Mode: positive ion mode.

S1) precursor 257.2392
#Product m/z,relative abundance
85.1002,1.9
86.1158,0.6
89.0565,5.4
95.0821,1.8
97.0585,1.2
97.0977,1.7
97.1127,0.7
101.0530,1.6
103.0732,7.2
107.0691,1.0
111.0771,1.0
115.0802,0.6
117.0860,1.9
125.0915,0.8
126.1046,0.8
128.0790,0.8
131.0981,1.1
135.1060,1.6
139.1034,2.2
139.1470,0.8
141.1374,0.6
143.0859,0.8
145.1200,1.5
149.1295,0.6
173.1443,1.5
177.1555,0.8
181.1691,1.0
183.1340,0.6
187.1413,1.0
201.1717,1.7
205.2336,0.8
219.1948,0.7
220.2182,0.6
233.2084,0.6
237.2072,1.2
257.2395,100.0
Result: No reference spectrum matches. No confident formula. Observed at 461 s.

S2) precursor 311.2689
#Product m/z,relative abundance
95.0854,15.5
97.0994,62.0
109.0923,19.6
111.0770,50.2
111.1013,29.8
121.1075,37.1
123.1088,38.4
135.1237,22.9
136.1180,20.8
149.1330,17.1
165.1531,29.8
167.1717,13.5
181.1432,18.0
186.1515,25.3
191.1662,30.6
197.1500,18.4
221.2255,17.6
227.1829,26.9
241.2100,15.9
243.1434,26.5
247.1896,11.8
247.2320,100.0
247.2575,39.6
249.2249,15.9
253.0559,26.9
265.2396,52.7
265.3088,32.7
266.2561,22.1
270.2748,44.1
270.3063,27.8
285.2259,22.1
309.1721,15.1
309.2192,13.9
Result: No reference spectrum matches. No confident formula. Low-mass fragments fit 149.1330 C11H17+, 95.0854 C7H11+. Observed at 463 s.

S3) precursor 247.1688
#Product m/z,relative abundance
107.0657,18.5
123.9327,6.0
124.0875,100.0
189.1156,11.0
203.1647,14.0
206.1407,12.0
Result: The ion is C16H23O2+. A better scan would help confirm this. (p = 0.94). Observed at 491 s.

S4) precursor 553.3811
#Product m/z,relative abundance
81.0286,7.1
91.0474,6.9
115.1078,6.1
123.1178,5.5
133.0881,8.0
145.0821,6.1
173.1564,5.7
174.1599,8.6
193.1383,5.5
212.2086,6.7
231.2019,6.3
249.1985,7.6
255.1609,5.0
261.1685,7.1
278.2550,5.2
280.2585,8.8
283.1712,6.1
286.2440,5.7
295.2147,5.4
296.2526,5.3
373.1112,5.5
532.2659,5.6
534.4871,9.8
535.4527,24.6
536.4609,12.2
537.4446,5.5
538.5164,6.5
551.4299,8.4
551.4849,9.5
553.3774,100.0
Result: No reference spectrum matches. No confident formula. Low-mass fragments fit 174.1599 C8H20N3O+, 123.1178 C9H15+. Observed at 514 s.

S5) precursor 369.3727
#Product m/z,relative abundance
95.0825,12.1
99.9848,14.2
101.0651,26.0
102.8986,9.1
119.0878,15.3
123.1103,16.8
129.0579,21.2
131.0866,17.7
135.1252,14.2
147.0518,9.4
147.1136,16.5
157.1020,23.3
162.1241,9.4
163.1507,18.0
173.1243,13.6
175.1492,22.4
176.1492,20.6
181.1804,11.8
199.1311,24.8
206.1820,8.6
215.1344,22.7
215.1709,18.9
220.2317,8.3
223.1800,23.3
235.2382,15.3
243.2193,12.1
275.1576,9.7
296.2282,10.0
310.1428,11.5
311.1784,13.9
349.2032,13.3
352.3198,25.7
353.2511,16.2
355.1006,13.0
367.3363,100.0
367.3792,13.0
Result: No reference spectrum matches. No confident formula. Low-mass fragments fit 157.1020 C12H13+, 131.0866 C10H11+. Observed at 537 s.

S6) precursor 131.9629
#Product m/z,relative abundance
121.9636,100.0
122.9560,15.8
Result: Reads as inorganic or metal-containing ion. A better scan would help confirm this. (p = 0.70). Observed at 543 s.

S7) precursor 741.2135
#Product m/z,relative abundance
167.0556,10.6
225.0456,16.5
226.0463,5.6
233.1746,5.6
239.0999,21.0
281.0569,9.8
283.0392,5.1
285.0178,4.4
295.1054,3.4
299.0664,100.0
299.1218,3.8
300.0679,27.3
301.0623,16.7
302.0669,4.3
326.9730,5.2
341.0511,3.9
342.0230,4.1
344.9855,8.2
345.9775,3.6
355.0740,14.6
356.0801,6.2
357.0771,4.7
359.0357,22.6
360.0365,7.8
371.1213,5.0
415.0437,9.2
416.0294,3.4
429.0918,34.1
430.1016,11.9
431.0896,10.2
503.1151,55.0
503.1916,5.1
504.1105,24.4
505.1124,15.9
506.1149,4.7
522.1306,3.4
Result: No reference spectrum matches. Formula candidates: C33H42O17P+, score 0.21. Observed at 548 s.

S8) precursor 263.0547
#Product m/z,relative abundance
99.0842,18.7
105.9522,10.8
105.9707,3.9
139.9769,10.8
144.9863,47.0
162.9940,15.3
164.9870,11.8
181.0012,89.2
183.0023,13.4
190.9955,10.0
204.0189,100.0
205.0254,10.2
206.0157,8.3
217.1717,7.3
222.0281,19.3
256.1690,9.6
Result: Reads as metal adduct ion. (p = 0.64). Observed at 597 s.

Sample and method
Organism: Homo sapiens
Mass spectrometer: maXis
Study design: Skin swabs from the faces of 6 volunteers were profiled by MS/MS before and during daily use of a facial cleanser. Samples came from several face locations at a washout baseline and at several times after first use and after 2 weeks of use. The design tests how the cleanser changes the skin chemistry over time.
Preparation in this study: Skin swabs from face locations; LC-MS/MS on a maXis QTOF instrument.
Material: facial skin swab
Treatment: Colgate facial cleanser
Time: day 14, 88 hours after use
Study: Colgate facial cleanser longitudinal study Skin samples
